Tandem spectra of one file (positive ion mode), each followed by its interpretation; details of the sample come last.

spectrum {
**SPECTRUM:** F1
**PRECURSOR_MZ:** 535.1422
80.0714 / 1;
86.0975 / 1;
167.0552 / 1;
177.0155 / 3 C7H6NaO4+;
181.0489 / 1 C9H9O4+;
192.0391 / 16 C8H9NaO4+•;
193.0468 / 2 C8H10NaO4+;
205.0470 / 6 C9H10NaO4+;
220.0343 / 1;
295.0612 / 1;
299.0621 / 1 C9H15O11+;
365.0836 / 4 C15H18NaO9+;
495.2892 / 1;
503.1149 / 1;
504.1243 / 2 C22H25NaO12+•;
505.1321 / 2 C22H26NaO12+ (CH2O lost);
535.1417 / 100 C23H28NaO13+ (precursor)
}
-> [M+Na]+ of C23H28O13; a weak lead is COc1cc(C(=O)OCC2OC(Oc3c(OC)cc(O)cc3OC)C(O)C(O)C2O)cc(OC)c1O or something close to it. Class: Tannins. Confidence 0.51. CE 27.5.
Ranked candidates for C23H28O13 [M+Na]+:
- COc1cc(C(=O)OCC2OC(Oc3c(OC)cc(O)cc3OC)C(O)C(O)C2O)cc(OC)c1O (0.19)
- COc1cc(C(=O)OCC2OC(Oc3cc(O)c(OC)c(OC)c3)C(O)C(O)C2O)cc(OC)c1O (0.09)
- COc1cc(OC2OC(COC(=O)c3cc(OC)c(O)c(OC)c3)C(O)C(O)C2O)cc(OC)c1O (in silico) (0.06)
- none of these (0.66)

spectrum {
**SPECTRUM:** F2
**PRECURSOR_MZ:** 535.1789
73.0476 / 1;
91.0578 / 3;
114.8914 / 1;
163.0391 / 2 C9H7O3+;
167.0555 / 3 C5H11O6+;
177.0549 / 1 C10H9O3+;
219.0629 / 17 C10H12NaO4+;
287.0565 / 1;
299.0613 / 4 C9H15O11+;
323.0780 / 1;
344.9746 / 1;
351.1043 / 1 C15H20NaO8+;
373.1248 / 5;
415.0389 / 1;
535.1785 / 100 C24H32NaO12+ (precursor)
}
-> Ion formula probably C24H32NaO12+. Confidence 0.87. CE 27.5.

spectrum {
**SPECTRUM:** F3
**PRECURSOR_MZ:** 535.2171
81.0341 / 2;
85.0291 / 2;
91.0546 / 9 C7H7+;
111.0445 / 2;
119.0493 / 19 C8H7O+;
135.0440 / 2;
139.0389 / 2;
147.0439 / 100 C9H7O2+;
165.0548 / 4 C9H9O3+;
291.0864 / 3;
309.1013 / 4;
337.0710 / 4
}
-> Ion C27H35O11+, likely [M+H]+ of C27H34O11; structure open. Confidence 0.90. CE 27.5.
Ranked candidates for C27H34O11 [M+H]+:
- O=C(O)CC1CCC(=O)C1CC=CCCOC1OC(COC(=O)C=Cc2ccc(O)cc2)C(O)C(O)C1O (in silico) (0.13)
- none of these (0.87)

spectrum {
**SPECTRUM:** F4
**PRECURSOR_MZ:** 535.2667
73.0477 / 2;
91.0579 / 4;
159.1169 / 1 C12H15+;
167.0555 / 4 C5H11O6+;
257.0785 / 14 C13H14NaO4+;
267.0002 / 2;
274.7625 / 1;
283.0301 / 2;
299.0610 / 7;
317.1507 / 6 C20H22NaO2+;
325.3929 / 1;
344.9758 / 1;
415.0326 / 1;
535.2665 / 100 C30H40NaO7+ (precursor)
}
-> Ion formula probably C30H40NaO7+. Confidence 0.85. CE 27.5.

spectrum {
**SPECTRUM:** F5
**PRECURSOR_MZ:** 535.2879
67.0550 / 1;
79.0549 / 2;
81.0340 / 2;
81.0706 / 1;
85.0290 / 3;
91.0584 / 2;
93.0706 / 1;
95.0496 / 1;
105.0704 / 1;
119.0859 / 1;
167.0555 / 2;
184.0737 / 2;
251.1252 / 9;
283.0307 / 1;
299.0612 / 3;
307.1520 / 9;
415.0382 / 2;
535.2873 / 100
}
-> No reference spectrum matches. No confident formula. By mass alone: 119.0859 C9H11+, 105.0704 C8H9+, 95.0496 C6H7O+, 85.0290 C4H5O2+, 81.0340 C5H5O+. CE 27.5.

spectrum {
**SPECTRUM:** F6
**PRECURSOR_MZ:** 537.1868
96.0448 / 16 C5H6NO+;
111.0444 / 12 C6H7O2+;
130.0652 / 15 C9H8N+;
135.0441 / 11 C8H7O2+;
139.0389 / 15 C7H7O3+;
158.0600 / 23 C10H8NO+;
234.0911 / 12 C16H12NO+;
236.0927 / 12 C12H14NO4+;
251.1178 / 45 C16H15N2O+;
271.1692 / 15 C18H23O2+;
279.1127 / 72 C17H15N2O2+;
289.1795 / 51;
297.1231 / 41 C17H17N2O3+;
321.1231 / 100 C19H17N2O3+;
339.1338 / 67 C19H19N2O4+;
357.1446 / 10 C19H21N2O5+;
519.1759 / 35 C28H27N2O8+ (H2O lost);
537.1846 / 14 C28H29N2O9+ (precursor)
}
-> Ion C28H29N2O9+, likely [M+H]+ of C28H28N2O9; structure open. Confidence 0.76. CE 27.5.

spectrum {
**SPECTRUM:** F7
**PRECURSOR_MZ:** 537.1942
91.0578 / 1;
138.0914 / 1;
163.0394 / 1 C9H7O3+;
166.0864 / 3;
172.0397 / 2;
245.0637 / 2 C8H14NaO7+;
271.1307 / 3 C15H20NaO3+;
289.0529 / 6 C9H14NaO9+;
289.1404 / 3;
293.0915 / 1;
300.0627 / 1;
325.1192 / 1;
451.1938 / 4 C21H32NaO9+ (C3H2O3 lost);
465.2097 / 1 C22H34NaO9+ (C2O3 lost);
493.2037 / 19 C23H34NaO10+ (CO2 lost);
494.2107 / 1;
506.1929 / 2;
537.1939 / 100 C24H34NaO12+ (precursor)
}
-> Ion C24H34NaO12+, likely [M+Na]+ of C24H34O12; structure open. Confidence 0.77. CE 27.5.

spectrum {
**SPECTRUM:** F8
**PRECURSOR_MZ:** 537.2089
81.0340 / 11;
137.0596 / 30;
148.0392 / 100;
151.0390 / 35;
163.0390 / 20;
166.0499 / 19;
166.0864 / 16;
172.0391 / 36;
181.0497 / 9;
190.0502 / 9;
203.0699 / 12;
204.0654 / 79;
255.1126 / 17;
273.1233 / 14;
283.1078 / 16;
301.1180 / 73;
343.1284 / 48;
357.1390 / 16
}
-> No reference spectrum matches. Candidate ion formulas, none certain: C26H37N2O6S2+, score 0.14. By mass alone: 81.0340 C5H5O+. CE 27.5.

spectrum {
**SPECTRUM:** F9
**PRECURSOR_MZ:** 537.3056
55.0550 / 19 C4H7+;
81.0705 / 16 C6H9+;
83.0497 / 47 C5H7O+;
91.0544 / 17 C7H7+;
105.0702 / 29 C8H9+;
129.0699 / 16 C10H9+;
131.0855 / 23 C10H11+;
143.0854 / 46 C11H11+;
145.1010 / 70 C11H13+;
155.0853 / 22 C12H11+;
157.1010 / 26 C12H13+;
161.0959 / 22 C11H13O+;
173.0960 / 38 C12H13O+;
185.1323 / 30 C14H17+;
195.1166 / 15 C15H15+;
203.1428 / 18 C14H19O+;
213.1271 / 45 C15H17O+;
231.1376 / 100 C15H19O2+
}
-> Ion C29H45O9+, likely [M+H]+ of C29H44O9; structure open. Confidence 0.84. CE 27.5.

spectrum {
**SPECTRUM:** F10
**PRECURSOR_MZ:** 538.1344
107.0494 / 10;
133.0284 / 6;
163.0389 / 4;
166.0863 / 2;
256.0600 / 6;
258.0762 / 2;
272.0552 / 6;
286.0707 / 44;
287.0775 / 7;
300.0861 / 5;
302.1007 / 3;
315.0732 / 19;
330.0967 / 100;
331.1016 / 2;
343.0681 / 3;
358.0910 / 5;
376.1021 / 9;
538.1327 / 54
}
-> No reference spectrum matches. Candidate ion formulas, none certain: C27H24NO11+, score 0.86. Assuming C27H24NO11+: assigned ions: 376.1021 C18H18NO8+, 330.0967 C17H16NO6+, 300.0861 C16H14NO5+, 286.0707 C15H12NO5+, 272.0552 C14H10NO5+, 256.0600 C14H10NO4+, 163.0389 C9H7O3+, 133.0284 C8H5O2+, 107.0494 C7H7O+. CE 27.5.

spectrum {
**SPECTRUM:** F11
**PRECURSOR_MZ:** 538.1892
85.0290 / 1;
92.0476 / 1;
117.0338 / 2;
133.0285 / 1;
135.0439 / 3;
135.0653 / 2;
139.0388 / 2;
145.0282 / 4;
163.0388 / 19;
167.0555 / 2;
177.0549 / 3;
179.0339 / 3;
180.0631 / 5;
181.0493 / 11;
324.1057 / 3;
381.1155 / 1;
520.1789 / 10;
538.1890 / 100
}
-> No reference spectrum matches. Candidate ion formulas, none certain: C23H33NNaO12+, score 0.55; C29H32NO7S+, score 0.39. If right, neutral C23H33NO12, [M+Na]+. Assuming C23H33NNaO12+: fragment formulas: 520.1789 C23H31NNaO11+, 381.1155 C16H22NaO9+, 324.1057 C13H19NNaO7+, 181.0493 C9H9O4+, 180.0631 C7H11NNaO3+, 179.0339 C9H7O4+, 177.0549 C10H9O3+, 167.0555 C5H11O6+, 163.0388 C9H7O3+, 145.0282 C9H5O2+, 139.0388 C7H7O3+, 135.0653 C5H11O4+, 135.0439 C8H7O2+, 133.0285 C8H5O2+, 117.0338 C8H5O+, 92.0476 C4H7NNa+, 85.0290 C4H5O2+. Mass differences fit H2O to 520.1789. CE 27.5.

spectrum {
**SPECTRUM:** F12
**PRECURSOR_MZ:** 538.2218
58.9958 / 19 C2H3S+;
76.0222 / 100 C2H6NS+;
84.0449 / 24 C4H6NO+;
86.9904 / 5 C3H3OS+;
116.0166 / 23 C4H6NOS+;
130.0498 / 12 C5H8NO3+;
142.0321 / 11 C6H8NOS+;
144.0112 / 14 C5H6NO2S+;
161.0961 / 6 C11H13O+;
162.0219 / 46 C5H8NO3S+;
175.0753 / 12 C11H11O2+;
179.0484 / 79 C5H11N2O3S+;
189.0907 / 5 C12H13O2+;
203.1430 / 10 C14H19O+;
213.1272 / 7 C15H17O+;
231.1378 / 63 C15H19O2+;
233.0589 / 20 C8H13N2O4S+;
308.0906 / 87 C10H18N3O6S+
}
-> Ion C25H36N3O8S+, likely [M+H]+ of C25H35N3O8S; structure open. Class: Carboxylic acids and derivatives. Confidence 0.75. CE 27.5.

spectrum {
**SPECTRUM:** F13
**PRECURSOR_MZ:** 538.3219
67.0550 / 50 C5H7+;
81.0706 / 72 C6H9+;
85.0291 / 80 C4H5O2+;
87.0081 / 38 C3H3O3+;
91.0581 / 87;
93.0704 / 39 C7H9+;
95.0859 / 43 C7H11+;
105.0188 / 41 C3H5O4+;
121.1016 / 49 C9H13+;
123.1173 / 39 C9H15+;
127.0392 / 77 C6H7O3+;
135.1170 / 49 C10H15+;
167.0555 / 88 C5H11O6+;
219.2103 / 45 C16H27+;
255.2323 / 54 C16H31O2+;
299.0621 / 66 C9H15O11+;
300.0614 / 43;
301.0583 / 100
}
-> Ion formula probably C25H48NO11+. Confidence 0.58. CE 27.5.

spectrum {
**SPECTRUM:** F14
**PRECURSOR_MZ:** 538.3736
55.0550 / 14 C4H7+;
67.0549 / 9 C5H7+;
81.0704 / 15 C6H9+;
83.0497 / 33 C5H7O+;
91.0545 / 12 C7H7+;
93.0703 / 13 C7H9+;
95.0860 / 28 C7H11+;
105.0701 / 54 C8H9+;
107.0858 / 21 C8H11+;
109.1015 / 20 C8H13+;
119.0857 / 34 C9H11+;
121.1013 / 11 C9H13+;
123.1169 / 6 C9H15+;
133.1011 / 24 C10H13+;
147.1167 / 100 C11H15+;
161.1324 / 14 C12H17+;
183.1017 / 6 C10H15O3+;
203.1792 / 78 C15H23+
}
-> Ion formula probably C30H52NO7+. Confidence 0.83. CE 27.5.

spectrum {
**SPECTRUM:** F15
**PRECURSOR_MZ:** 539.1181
93.0340 / 19 C6H5O+;
107.0497 / 14 C7H7O+;
111.0444 / 58 C6H7O2+;
135.0440 / 45 C8H7O2+;
139.0388 / 100 C7H7O3+;
163.0393 / 18 C9H7O3+;
181.0494 / 51 C9H9O4+;
187.0392 / 14 C11H7O3+;
205.0649 / 16 C15H9O+;
223.0752 / 59 C15H11O2+;
231.0289 / 18 C12H7O5+;
233.0596 / 14 C16H9O2+;
249.0549 / 27 C16H9O3+;
251.0699 / 58 C16H11O3+;
269.0812 / 34 C16H13O4+;
277.0484 / 19;
295.0598 / 36 C17H11O5+;
323.0538 / 32
}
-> [M+H]+ of C27H22O12; probably O=C(O)C=Cc1ccc(O)c2c1C(C(=O)OC(Cc1ccc(O)c(O)c1)C(=O)O)C(c1ccc(O)c(O)c1)O2 or a near isomer. Confidence 0.75. CE 27.5.
Ranked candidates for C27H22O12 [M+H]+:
- O=C(O)C=Cc1ccc(O)c2c1C(C(=O)OC(Cc1ccc(O)c(O)c1)C(=O)O)C(c1ccc(O)c(O)c1)O2 (0.14)
- Lithospermic acid, O=C(C=Cc1ccc(O)c2c1C(C(=O)O)C(c1ccc(O)c(O)c1)O2)OC(Cc1ccc(O)c(O)c1)C(=O)O (0.07)
- O=C(OC(Cc1ccc(O)c(O)c1)C(=O)O)C1=Cc2cc(O)c(O)cc2C(c2ccc(O)c(O)c2)C1C(=O)O (0.05)
- none of these (0.74)

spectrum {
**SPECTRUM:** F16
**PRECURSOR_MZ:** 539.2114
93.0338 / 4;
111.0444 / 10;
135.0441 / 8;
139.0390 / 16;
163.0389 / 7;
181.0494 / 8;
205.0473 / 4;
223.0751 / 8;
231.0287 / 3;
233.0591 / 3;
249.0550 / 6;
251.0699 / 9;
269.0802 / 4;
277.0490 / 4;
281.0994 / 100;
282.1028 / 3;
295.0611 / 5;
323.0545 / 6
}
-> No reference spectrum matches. No confident formula. By mass alone: 139.0390 C7H7O3+, 111.0444 C6H7O2+. CE 27.5.

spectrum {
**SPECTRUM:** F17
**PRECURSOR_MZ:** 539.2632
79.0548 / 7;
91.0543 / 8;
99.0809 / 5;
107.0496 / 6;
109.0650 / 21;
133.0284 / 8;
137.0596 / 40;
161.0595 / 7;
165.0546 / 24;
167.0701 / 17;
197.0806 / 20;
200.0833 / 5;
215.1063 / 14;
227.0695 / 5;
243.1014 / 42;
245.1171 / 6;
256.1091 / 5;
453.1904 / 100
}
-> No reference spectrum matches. Candidate ion formulas, none certain: C31H39O8+, score 0.88. Assuming C31H39O8+: fragments: 453.1904 C26H29O7+, 245.1171 C15H17O3+, 243.1014 C15H15O3+, 215.1063 C14H15O2+, 197.0806 C10H13O4+, 167.0701 C9H11O3+, 165.0546 C9H9O3+, 161.0595 C10H9O2+, 137.0596 C8H9O2+, 133.0284 C8H5O2+, 109.0650 C7H9O+, 107.0496 C7H7O+, 99.0809 C6H11O+, 91.0543 C7H7+, 79.0548 C6H7+. CE 27.5.

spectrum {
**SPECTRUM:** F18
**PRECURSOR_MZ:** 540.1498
89.0391 / 7 C7H5+;
117.0337 / 8 C8H5O+;
135.0440 / 16 C8H7O2+;
145.0283 / 12 C9H5O2+;
163.0389 / 100 C9H7O3+
}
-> Ion formula probably C27H26NO11+. Confidence 0.75. CE 27.5.

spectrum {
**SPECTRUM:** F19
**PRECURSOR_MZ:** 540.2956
57.0706 / 12 C4H9+;
70.0660 / 10 C4H8N+;
83.0494 / 10 C5H7O+;
88.0764 / 17 C4H10NO+;
95.0863 / 9 C7H11+;
102.0916 / 18 C5H12NO+;
103.0545 / 14 C8H7+;
105.0702 / 59 C8H9+;
115.0543 / 12 C9H7+;
133.0647 / 47 C9H9O+;
145.1013 / 22 C11H13+;
161.0597 / 100 C10H9O2+;
193.0859 / 76 C11H13O3+;
199.0758 / 9 C13H11O2+;
202.1668 / 13;
227.1068 / 27 C15H15O2+;
256.2631 / 27 C16H34NO+;
311.2935 / 33
}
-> Ion formula probably C31H42NO7+. Confidence 0.71. CE 27.5.

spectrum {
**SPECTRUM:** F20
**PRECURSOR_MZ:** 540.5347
57.0707 / 16 C4H9+;
67.0550 / 15 C5H7+;
69.0707 / 5 C5H9+;
70.0659 / 13 C4H8N+;
71.0862 / 8 C5H11+;
79.0548 / 17 C6H7+;
81.0705 / 15 C6H9+;
88.0761 / 17 C4H10NO+;
91.0547 / 12 C7H7+;
93.0704 / 14 C7H9+;
95.0860 / 10 C7H11+;
102.0917 / 11 C5H12NO+;
105.0701 / 7 C8H9+;
256.2633 / 33 C16H34NO+;
283.2625 / 11;
284.2945 / 10 C18H38NO+;
311.2941 / 38 C20H39O2+;
540.5347 / 100 C34H70NO3+ (precursor)
}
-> Ion formula probably C34H70NO3+. Confidence 0.83. CE 27.5.

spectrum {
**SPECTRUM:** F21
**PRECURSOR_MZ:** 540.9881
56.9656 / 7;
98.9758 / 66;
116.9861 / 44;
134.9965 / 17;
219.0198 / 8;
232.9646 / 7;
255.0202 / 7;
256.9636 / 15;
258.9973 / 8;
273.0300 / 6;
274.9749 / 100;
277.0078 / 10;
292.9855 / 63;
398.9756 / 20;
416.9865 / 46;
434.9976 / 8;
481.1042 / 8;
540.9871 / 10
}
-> Reads as inorganic or metal-containing ion. Confidence 0.80. CE 27.5.

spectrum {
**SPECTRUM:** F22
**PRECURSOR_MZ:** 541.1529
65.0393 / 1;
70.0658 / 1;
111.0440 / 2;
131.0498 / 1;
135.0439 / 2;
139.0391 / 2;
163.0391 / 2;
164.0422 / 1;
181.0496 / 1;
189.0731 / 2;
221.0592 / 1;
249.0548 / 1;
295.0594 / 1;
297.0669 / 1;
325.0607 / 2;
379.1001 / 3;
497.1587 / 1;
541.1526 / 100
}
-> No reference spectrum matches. No confident formula. Mass differences fit C6H10O5 to 379.1001. By mass alone: 139.0391 C7H7O3+, 111.0440 C6H7O2+. CE 27.5.

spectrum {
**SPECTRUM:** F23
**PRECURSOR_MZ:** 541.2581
88.0763 / 9;
145.0647 / 9 C10H9O+;
191.0702 / 18 C11H11O3+;
229.1220 / 13 C15H17O2+;
249.1274 / 17 C18H17O+;
252.0779 / 8;
256.2632 / 12;
265.0862 / 8 C17H13O3+;
277.1219 / 28 C19H17O2+;
283.1324 / 11 C18H19O3+;
293.1172 / 8 C19H17O3+;
295.1326 / 85 C19H19O3+;
307.1324 / 100 C20H19O3+;
308.1385 / 7;
309.1477 / 7;
311.2941 / 11;
523.2473 / 18 C34H35O5+ (H2O lost);
541.2578 / 39 C34H37O6+ (precursor)
}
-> Ion formula probably C34H37O6+. Confidence 0.58. CE 27.5.

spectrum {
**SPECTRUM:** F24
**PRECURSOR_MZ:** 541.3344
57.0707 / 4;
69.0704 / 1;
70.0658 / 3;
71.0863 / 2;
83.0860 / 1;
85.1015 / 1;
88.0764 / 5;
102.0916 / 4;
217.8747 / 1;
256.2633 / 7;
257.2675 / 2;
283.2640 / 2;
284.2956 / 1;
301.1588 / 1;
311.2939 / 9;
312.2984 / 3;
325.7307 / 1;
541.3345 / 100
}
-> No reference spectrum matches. No confident formula. By mass alone: 102.0916 C5H12NO+, 85.1015 C6H13+, 83.0860 C6H11+, 69.0704 C5H9+. CE 27.5.

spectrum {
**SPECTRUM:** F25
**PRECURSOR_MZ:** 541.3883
55.0550 / 28 C4H7+;
67.0550 / 95 C5H7+;
69.0706 / 20 C5H9+;
79.0548 / 100 C6H7+;
81.0705 / 73 C6H9+;
91.0547 / 81 C7H7+;
93.0703 / 98 C7H9+;
95.0496 / 32 C6H7O+;
95.0859 / 51 C7H11+;
105.0702 / 51 C8H9+;
107.0858 / 38 C8H11+;
119.0857 / 35 C9H11+;
121.1014 / 26 C9H13+;
133.1011 / 19 C10H13+;
147.1167 / 37 C11H15+;
171.1168 / 31 C13H15+;
207.1377 / 27 C13H19O2+;
541.3887 / 83 C34H53O5+ (precursor)
}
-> Ion formula probably C34H53O5+. CE 27.5.
